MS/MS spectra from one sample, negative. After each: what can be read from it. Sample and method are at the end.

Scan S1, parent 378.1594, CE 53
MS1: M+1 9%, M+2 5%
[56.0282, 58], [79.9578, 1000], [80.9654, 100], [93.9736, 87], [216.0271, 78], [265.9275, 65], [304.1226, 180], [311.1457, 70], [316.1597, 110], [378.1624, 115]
Tentative formulas, best first: C16H28NO7S- (69% of fragment height). Eluted at 218 s.

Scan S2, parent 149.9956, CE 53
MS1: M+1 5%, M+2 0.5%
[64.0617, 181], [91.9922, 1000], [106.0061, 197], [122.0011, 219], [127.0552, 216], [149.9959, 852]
Losses from the precursor: CO to 122.0011, CO2 to 106.0061. Eluted at 341 s.

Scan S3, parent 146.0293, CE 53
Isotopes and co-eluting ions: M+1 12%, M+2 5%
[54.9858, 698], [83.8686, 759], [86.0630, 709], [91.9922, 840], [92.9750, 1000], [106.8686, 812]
Likely inorganic or metal-containing ion. Eluted at 374 s.

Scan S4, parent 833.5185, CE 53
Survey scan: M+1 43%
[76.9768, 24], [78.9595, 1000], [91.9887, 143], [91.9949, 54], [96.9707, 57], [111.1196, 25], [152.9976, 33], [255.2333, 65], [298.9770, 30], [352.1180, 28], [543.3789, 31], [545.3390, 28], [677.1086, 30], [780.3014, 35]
Best ion formula, uncertain: C43H78O13P-. The call may need more than this one scan. Eluted at 414 s.
Assigned peaks: 255.2333 C16H31O2-; 96.9707 H2O4P-; 78.9595 O3P-

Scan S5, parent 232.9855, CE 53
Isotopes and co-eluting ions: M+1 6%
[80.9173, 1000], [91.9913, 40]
Likely inorganic or metal-containing ion. Eluted at 441 s.

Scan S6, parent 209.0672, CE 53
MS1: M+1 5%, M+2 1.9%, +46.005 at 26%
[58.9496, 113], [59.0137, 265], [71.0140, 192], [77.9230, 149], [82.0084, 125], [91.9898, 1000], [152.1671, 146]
Low-mass fragments fit 71.0140 C3H3O2-, 59.0137 C2H3O2-. Eluted at 489 s.

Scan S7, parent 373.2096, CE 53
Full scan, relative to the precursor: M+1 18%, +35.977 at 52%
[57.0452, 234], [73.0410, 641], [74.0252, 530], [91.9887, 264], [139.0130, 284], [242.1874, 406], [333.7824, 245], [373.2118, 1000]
C16H29N4O6-; most likely C16H30N4O6 as [M-H]-. No structure assigned. This scan alone may not settle the call. Eluted at 570 s.
Assigned peaks: 373.2118 precursor; 242.1874 C12H24N3O2-; 74.0252 C2H4NO2-; 73.0410 C2H5N2O-; 57.0452 C2H5N2-
Candidates for C16H30N4O6 [M-H]-, with the chance of each: CC(C)CC(NC(=O)CN)C(=O)NC(C(=O)NC(CO)C(=O)O)C(C)C (in silico): 6%; CCC(C)C(NC(=O)CN)C(=O)NC(C(=O)NC(CO)C(=O)O)C(C)C (in silico): 5%; other: 89%

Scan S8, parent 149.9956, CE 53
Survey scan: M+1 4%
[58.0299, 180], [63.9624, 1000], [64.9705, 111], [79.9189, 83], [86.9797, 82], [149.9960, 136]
Likely inorganic or metal-containing ion. Eluted at 583 s.

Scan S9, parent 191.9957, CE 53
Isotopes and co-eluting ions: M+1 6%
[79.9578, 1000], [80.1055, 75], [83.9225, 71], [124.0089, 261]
Likely inorganic or metal-containing ion. Eluted at 660 s.

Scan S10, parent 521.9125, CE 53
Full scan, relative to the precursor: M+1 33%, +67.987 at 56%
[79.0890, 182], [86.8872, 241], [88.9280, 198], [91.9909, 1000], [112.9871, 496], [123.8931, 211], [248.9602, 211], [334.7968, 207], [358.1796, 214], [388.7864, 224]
Likely inorganic or metal-containing ion. Eluted at 701 s.

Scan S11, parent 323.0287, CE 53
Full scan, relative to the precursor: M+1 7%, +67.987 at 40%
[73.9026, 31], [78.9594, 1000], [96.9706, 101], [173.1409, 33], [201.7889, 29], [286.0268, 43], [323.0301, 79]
Tentatively Uridine monophosphate, O=c1nc(O)ccn1C1OC(COP(=O)(O)O)C(O)C1O or a related isomer (C9H13N2O9P, [M-H]-). Eluted at 710 s.
Assigned peaks: 323.0301 precursor; 96.9706 H2O4P-; 78.9594 O3P-
Candidates for C9H13N2O9P [M-H]-, with the chance of each: Uridine monophosphate, O=c1nc(O)ccn1C1OC(COP(=O)(O)O)C(O)C1O: 49%; pseudouridine 5'-phosphate, O=c1[nH]cc(C2OC(COP(=O)(O)O)C(O)C2O)c(=O)[nH]1: 4%; other: 47%

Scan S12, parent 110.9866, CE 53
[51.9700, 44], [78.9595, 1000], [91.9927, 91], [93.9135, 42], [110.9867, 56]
Likely inorganic or metal-containing ion. The spectrum may be mixed. Eluted at 730 s.

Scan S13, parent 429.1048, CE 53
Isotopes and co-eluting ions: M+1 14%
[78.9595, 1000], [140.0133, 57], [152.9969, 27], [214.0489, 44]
Best ion formula, uncertain: C10H27N2O12P2-. Eluted at 762 s.
Assigned peaks: 214.0489 C5H13NO6P-; 78.9595 O3P-
Candidates for C5H14NO6P [2M-H]-, with the chance of each: glycerol-3-phosphoethanolamine, NCCOP(=O)(O)OCC(O)CO: 30%; other: 70%

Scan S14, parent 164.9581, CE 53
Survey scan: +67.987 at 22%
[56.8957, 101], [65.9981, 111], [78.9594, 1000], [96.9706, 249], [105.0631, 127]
Likely inorganic or metal-containing ion. Eluted at 826 s.

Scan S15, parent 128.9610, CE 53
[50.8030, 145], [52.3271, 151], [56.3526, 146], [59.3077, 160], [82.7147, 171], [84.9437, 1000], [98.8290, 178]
Likely inorganic or metal-containing ion. This scan alone may not settle the call. The spectrum may be mixed. Eluted at 926 s.

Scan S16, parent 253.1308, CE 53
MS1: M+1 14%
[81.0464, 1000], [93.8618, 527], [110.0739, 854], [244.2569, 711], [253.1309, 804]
C11H17N4O3-; most likely C11H18N4O3 as [M-H]-. No structure assigned. This scan alone may not settle the call. Eluted at 945 s.
Assigned peaks: 253.1309 precursor; 81.0464 C4H5N2-

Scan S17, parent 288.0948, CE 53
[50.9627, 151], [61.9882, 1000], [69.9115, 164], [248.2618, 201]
Best ion formula, uncertain: C9H14N5O6-. Eluted at 1009 s.

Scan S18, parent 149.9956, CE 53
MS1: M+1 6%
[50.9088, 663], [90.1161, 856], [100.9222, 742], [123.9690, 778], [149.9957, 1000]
Likely inorganic or metal-containing ion. Eluted at 1121 s.

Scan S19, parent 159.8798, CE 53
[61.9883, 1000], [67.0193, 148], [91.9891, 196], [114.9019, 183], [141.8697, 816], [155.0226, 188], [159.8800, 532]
Losses from the precursor: H2O to 141.8697. Eluted at 1144 s.

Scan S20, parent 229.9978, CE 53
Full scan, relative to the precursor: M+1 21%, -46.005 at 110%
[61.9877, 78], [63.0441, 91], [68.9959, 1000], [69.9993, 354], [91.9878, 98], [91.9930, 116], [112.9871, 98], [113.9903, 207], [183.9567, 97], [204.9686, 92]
Best ion formula, uncertain: C4H3F6O4-. What was isolated is the M+1 isotope of that ion. Eluted at 1259 s.

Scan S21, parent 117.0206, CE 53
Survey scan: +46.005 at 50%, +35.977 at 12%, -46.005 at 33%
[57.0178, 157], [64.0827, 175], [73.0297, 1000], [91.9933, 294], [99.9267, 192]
Losses from the precursor: CO2 to 73.0297. Low-mass fragments fit 73.0297 C3H5O2-. Eluted at 1366 s.

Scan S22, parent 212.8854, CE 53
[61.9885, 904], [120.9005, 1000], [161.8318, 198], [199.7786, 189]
Likely inorganic or metal-containing ion. Eluted at 1411 s.

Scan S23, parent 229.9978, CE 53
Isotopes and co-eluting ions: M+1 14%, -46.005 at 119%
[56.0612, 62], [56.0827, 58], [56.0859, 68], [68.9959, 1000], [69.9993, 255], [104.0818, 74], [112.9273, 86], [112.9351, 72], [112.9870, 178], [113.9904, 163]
Best ion formula, uncertain: C4H3F6O4-. What was isolated is the M+1 isotope of that ion. Eluted at 1440 s.

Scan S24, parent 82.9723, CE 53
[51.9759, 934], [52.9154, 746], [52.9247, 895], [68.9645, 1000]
Likely inorganic or metal-containing ion. Eluted at 1527 s.

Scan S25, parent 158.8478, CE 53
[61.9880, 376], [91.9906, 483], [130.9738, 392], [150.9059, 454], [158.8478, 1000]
Likely inorganic or metal-containing ion. Eluted at 1716 s.

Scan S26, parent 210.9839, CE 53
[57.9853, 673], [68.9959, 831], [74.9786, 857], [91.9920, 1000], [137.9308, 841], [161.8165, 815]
Likely inorganic or metal-containing ion. Eluted at 1799 s.

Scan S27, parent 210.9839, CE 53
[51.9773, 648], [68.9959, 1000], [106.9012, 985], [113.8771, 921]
Likely inorganic or metal-containing ion. Eluted at 1851 s.

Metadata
Source: Mus musculus
Mass spectrometer: Thermo Q Exactive Orbitrap
Material: duodenum intestinal content
Treatment: intracerebroventricular leptin
Time: 4 h after injection
Dose: 3 µg per mouse
Sample: sample source: Intestinal content; treatment group: Leptin
Project: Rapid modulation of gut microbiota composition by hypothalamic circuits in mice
